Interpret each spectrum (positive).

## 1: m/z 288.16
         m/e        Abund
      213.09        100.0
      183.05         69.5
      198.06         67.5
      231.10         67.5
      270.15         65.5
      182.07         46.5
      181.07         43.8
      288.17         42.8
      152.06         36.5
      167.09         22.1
Tentatively galanthamine, COc1ccc2c3c1OC1CC(O)C=CC31CCN(C)C2 (C17H21NO3, [M+H]+). Class: Amaryllidaceae alkaloids. Confidence 0.58. Elutes at 102 s.
Candidates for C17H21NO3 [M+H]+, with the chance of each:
  galanthamine, COc1ccc2c3c1OC1CC(O)C=CC31CCN(C)C2: 58%
  COc1cc2c3c(c1)OC1CC(O)C=CC31CCN(C)C2: 12%
  something else: 30%

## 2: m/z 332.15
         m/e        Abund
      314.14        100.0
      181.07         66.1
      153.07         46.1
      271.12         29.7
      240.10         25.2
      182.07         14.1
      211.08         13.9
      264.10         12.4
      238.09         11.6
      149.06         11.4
Tentatively Tazettine, COC1C=CC23c4cc5c(cc4COC2(O)CN(C)C3C1)OCO5 (C18H21NO5, [M+H]+). Class: Amaryllidaceae alkaloids. Confidence 0.58. Elutes at 147 s.
Candidates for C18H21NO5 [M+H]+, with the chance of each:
  Tazettine, COC1C=CC23c4cc5c(cc4COC2(O)CN(C)C3C1)OCO5: 58%
  Pretazettine, COC1C=CC23c4cc5c(cc4C(O)OC2CN(C)C3C1)OCO5: 15%
  something else: 27%

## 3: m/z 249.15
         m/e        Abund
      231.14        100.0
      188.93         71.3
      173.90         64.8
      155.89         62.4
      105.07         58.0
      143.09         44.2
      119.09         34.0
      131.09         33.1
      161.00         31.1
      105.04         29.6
The ion is C15H21O3+. Elutes at 159 s.

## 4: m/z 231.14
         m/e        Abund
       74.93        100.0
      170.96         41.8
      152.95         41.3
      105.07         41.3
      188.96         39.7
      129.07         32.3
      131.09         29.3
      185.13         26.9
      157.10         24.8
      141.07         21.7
The ion is C15H19O2+. Elutes at 160 s.

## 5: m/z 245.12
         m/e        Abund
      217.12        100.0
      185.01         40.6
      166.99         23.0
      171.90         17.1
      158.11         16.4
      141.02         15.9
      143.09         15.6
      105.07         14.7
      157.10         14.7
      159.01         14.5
Ion formula probably C15H17O3+. Elutes at 168 s.

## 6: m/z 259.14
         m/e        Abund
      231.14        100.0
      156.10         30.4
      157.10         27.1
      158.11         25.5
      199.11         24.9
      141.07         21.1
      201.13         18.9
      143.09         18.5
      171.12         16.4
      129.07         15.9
Ion formula probably C16H19O3+. Confidence 0.80. Elutes at 171 s.

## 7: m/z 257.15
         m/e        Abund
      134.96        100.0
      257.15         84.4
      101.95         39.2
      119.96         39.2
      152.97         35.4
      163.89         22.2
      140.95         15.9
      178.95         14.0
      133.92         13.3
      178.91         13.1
Ion formula probably C15H22NaO2+. This ion alone may not settle the call. Elutes at 199 s.

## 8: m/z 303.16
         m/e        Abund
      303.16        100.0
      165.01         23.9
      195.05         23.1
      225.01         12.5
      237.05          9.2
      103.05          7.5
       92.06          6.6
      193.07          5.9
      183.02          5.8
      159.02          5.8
Ion formula probably C16H24NaO4+. This ion alone may not settle the call. Elutes at 202 s.

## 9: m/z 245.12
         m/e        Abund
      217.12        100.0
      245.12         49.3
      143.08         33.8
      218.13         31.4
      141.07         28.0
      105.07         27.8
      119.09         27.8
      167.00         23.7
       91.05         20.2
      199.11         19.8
Ion formula probably C15H17O3+. Confidence 0.90. Elutes at 217 s.

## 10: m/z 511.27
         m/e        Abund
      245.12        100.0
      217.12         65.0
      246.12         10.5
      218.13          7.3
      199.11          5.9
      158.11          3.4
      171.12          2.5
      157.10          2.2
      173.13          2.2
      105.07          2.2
Ion formula probably C30H39O7+. This ion alone may not settle the call. Confidence 0.57. Elutes at 218 s.

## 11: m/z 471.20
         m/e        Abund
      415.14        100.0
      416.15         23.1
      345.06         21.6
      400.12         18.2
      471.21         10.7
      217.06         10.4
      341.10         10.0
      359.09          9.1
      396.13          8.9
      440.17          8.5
Ion formula probably C26H31O8+. This scan alone may not settle the call. Confidence 0.71. Elutes at 223 s.
Candidates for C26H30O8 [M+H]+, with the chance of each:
  C=C1CC2C3(C)C=CC(=O)C(C)(C)C3C(=O)C(=O)C2(C)C2(C(=O)OC)C(=O)C(C)OC(=O)C12C: 28%
  C=C1CC2C3(C)C=CC(=O)C(C)(C)C3=C(O)C(=O)C2(C)C2(C(=O)OC)C(=O)C(C)OC(=O)C12C: 18%
  Terretonin F, C=C1CC2C3(C)C=CC(=O)C(C)(C)C3=C(O)C(=O)C2(C)C2(C(=O)OC)C(=O)OC(C)C(=O)C12C: 3%
  something else: 51%

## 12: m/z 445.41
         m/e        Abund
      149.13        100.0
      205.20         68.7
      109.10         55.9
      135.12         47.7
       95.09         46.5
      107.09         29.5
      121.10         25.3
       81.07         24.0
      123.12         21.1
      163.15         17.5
Ion formula probably C30H53O2+. Confidence 0.54. Elutes at 241 s.

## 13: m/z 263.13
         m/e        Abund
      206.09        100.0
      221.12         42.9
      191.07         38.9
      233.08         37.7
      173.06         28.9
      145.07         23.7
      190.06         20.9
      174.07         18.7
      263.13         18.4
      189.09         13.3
[M+H]+ of C15H18O4; probably COc1cc(C(C)=O)c(OC)c2c1OC(C)(C)C=C2 or a near isomer. Class: Benzopyrans. Confidence 0.72. Elutes at 253 s.
Candidates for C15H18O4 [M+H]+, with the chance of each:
  COc1cc(C(C)=O)c(OC)c2c1OC(C)(C)C=C2: 6%
  Methylripariochromene A, COc1c(C(C)=O)cc2c(c1OC)OC(C)(C)C=C2: 6%
  something else: 88%

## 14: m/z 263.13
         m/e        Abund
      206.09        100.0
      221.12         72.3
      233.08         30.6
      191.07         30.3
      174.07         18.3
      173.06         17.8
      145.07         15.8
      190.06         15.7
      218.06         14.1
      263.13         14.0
[M+H]+ of C15H18O4; probably COc1cc(C(C)=O)c(OC)c2c1OC(C)(C)C=C2 or a near isomer. Class: Benzopyrans. Confidence 0.71. Elutes at 296 s.
Candidates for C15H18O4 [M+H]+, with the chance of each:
  COc1cc(C(C)=O)c(OC)c2c1OC(C)(C)C=C2: 6%
  Methylripariochromene A, COc1c(C(C)=O)cc2c(c1OC)OC(C)(C)C=C2: 6%
  something else: 88%

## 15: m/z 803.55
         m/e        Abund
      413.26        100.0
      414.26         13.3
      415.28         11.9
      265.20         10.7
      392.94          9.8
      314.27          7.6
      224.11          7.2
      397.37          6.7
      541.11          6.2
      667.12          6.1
Ion formula probably C48H76NaO8+. Confidence 0.80. Elutes at 314 s.

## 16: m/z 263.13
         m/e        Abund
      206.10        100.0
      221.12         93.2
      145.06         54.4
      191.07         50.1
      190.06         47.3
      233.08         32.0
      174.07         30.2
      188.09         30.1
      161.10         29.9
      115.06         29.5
Ion C15H19O4+, likely [M+H]+ of C15H18O4; structure open. Elutes at 337 s.

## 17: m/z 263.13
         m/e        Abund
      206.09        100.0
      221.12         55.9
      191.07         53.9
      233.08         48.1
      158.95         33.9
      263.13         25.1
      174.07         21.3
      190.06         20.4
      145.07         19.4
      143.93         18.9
[M+H]+ of C15H18O4; probably COc1cc(C(C)=O)c(OC)c2c1OC(C)(C)C=C2 or a near isomer. Confidence 0.71. Elutes at 490 s.

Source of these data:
Mass spectrometer: Maxis II HD Bruker q-TOF
Sample: run type: standard
Project: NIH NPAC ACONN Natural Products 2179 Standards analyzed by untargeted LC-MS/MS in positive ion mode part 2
